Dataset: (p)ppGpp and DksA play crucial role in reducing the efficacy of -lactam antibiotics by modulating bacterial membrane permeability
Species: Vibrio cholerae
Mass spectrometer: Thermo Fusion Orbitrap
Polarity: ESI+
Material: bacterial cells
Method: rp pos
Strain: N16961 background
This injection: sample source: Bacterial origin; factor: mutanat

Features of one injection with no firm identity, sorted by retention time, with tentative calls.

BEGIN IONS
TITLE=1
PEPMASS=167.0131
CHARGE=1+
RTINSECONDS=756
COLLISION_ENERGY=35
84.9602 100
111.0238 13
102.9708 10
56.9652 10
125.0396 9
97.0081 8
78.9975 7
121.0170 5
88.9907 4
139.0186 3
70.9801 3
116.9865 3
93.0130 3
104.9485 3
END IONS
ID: Reads as calcium adduct ion (CaC5H7N2O2+). Confidence 0.70.

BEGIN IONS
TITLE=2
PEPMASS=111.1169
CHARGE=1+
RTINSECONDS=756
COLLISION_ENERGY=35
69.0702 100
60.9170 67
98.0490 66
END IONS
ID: The ion is C8H15+.

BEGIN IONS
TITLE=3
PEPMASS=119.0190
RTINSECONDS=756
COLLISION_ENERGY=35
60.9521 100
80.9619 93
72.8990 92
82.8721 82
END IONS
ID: Likely inorganic or metal-containing ion. Confidence 0.65.
